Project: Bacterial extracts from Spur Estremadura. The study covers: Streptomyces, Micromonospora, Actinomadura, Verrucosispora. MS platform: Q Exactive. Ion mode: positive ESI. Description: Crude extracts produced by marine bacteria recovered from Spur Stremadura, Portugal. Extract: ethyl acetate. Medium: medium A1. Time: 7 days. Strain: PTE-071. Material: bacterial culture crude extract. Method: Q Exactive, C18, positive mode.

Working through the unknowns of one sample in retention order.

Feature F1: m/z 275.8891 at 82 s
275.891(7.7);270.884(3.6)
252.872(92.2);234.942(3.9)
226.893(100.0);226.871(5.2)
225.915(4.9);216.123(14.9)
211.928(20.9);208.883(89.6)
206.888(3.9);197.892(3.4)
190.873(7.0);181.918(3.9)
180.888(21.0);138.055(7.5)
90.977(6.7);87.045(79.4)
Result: Reads as inorganic or metal-containing ion.

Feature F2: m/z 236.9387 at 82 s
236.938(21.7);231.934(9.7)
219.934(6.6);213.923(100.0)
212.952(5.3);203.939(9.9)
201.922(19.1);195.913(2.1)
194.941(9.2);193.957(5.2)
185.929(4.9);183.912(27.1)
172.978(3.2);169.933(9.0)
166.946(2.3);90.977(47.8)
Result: Reads as inorganic or metal-containing ion.

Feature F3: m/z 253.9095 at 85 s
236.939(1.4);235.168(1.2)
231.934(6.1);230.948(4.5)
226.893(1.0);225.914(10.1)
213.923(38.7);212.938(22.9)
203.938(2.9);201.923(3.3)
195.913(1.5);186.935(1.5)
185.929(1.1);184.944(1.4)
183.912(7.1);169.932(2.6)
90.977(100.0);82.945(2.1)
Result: Reads as inorganic or metal-containing ion.

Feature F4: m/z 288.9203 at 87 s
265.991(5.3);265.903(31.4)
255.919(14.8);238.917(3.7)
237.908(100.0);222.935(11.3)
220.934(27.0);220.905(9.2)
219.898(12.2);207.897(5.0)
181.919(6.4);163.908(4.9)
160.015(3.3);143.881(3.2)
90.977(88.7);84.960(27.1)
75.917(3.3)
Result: Reads as inorganic or metal-containing ion.

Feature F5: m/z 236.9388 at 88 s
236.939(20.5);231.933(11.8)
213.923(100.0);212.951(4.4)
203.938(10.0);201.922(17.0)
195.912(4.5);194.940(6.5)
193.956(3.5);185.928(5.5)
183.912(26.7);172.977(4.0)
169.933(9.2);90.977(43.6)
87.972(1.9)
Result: Reads as inorganic or metal-containing ion.

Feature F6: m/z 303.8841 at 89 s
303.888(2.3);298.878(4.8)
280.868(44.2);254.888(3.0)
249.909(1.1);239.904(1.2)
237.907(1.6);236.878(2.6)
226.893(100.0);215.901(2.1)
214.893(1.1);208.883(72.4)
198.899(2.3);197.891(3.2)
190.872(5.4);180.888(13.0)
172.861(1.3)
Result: Reads as inorganic or metal-containing ion.

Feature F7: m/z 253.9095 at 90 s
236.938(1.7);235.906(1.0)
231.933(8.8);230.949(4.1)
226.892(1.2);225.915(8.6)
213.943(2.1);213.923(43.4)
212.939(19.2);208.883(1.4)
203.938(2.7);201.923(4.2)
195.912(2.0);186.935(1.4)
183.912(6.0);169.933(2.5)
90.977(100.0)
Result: Reads as inorganic or metal-containing ion.

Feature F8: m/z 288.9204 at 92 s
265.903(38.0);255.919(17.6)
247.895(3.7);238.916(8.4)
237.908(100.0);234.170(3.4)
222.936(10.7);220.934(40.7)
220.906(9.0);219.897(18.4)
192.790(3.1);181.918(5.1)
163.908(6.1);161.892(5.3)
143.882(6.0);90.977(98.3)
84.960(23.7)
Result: Reads as inorganic or metal-containing ion.

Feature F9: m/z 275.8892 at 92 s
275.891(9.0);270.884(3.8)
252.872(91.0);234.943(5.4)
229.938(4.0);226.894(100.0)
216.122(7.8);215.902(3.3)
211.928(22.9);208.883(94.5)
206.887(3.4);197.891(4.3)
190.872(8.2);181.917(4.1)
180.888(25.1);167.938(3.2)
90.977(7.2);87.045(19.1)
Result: Reads as inorganic or metal-containing ion.

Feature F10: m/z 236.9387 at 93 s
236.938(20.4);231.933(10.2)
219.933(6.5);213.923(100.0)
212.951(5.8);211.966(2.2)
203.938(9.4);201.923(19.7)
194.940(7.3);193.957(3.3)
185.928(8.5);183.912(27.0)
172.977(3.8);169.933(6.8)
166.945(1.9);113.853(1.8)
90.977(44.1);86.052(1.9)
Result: Reads as inorganic or metal-containing ion.

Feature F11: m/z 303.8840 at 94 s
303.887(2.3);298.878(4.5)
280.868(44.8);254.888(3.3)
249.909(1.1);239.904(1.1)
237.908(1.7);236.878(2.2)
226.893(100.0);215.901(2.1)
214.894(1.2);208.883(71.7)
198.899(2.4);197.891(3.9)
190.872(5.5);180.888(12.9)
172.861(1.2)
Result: Reads as inorganic or metal-containing ion.

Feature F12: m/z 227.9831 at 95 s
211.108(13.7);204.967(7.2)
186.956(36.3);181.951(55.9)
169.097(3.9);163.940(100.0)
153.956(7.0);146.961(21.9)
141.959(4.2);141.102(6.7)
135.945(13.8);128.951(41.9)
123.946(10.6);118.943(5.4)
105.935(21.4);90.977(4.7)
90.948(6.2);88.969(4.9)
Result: Reads as inorganic or metal-containing ion.

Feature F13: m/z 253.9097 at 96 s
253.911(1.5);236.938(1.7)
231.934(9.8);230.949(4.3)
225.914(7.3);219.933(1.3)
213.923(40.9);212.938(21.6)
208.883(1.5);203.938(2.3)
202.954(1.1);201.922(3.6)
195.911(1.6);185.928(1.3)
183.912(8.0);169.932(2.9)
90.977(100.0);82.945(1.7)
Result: Reads as inorganic or metal-containing ion.

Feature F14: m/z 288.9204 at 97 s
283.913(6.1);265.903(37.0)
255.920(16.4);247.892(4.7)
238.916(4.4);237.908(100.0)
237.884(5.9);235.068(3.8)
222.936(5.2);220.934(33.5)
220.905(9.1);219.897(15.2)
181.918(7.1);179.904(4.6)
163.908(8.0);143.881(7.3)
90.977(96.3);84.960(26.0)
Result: Reads as inorganic or metal-containing ion.

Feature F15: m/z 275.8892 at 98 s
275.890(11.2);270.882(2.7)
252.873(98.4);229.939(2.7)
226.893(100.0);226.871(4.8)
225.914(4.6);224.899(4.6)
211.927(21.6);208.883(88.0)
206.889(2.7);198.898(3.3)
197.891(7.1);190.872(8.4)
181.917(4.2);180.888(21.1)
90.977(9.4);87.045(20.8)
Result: Reads as inorganic or metal-containing ion.

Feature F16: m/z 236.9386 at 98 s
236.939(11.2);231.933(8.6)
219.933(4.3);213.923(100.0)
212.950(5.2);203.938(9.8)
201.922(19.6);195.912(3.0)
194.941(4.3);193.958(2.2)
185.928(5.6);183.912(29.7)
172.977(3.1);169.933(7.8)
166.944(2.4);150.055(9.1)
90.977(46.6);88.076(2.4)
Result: Reads as inorganic or metal-containing ion.

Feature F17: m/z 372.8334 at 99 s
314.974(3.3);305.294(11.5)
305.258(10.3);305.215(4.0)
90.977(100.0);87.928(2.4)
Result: Reads as inorganic or metal-containing ion. This scan alone may not settle the call.

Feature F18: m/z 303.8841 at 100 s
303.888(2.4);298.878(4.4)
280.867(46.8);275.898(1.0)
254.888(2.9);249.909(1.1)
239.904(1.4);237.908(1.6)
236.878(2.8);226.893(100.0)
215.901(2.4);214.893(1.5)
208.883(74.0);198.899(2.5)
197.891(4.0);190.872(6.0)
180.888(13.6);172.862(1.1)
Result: Reads as inorganic or metal-containing ion.

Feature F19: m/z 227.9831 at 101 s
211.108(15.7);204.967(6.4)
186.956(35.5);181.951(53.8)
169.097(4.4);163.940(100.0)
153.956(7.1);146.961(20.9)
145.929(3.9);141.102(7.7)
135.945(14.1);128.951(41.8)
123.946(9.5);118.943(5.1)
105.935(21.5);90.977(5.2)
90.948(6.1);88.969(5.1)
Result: Reads as inorganic or metal-containing ion.

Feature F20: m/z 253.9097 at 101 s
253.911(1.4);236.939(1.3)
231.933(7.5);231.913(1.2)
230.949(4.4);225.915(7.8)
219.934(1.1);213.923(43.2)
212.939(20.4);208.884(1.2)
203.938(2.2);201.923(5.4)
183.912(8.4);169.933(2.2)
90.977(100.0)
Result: Reads as inorganic or metal-containing ion.

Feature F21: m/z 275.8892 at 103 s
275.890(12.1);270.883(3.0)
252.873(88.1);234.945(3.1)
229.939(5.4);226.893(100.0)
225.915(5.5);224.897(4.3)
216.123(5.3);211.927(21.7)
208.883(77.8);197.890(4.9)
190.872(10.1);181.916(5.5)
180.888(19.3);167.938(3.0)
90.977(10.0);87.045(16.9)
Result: Reads as inorganic or metal-containing ion.

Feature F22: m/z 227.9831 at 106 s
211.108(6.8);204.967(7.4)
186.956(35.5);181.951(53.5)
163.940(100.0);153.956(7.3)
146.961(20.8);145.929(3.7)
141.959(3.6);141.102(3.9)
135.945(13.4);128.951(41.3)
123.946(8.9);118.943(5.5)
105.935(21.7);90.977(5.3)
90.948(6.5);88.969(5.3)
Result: Reads as inorganic or metal-containing ion.

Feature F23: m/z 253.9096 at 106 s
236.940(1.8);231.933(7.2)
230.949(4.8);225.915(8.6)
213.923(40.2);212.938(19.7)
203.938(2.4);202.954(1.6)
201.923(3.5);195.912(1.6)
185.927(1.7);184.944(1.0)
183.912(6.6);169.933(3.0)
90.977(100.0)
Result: Reads as inorganic or metal-containing ion.

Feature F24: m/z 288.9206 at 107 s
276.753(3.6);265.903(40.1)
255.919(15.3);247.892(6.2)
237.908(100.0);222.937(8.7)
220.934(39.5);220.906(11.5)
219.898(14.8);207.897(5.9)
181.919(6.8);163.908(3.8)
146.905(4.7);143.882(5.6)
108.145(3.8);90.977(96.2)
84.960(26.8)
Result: Reads as inorganic or metal-containing ion.

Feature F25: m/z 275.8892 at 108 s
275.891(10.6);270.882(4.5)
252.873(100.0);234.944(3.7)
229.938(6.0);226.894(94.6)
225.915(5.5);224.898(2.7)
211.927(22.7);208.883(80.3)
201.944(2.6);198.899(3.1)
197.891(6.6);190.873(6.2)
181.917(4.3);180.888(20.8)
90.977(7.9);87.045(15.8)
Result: Reads as inorganic or metal-containing ion.
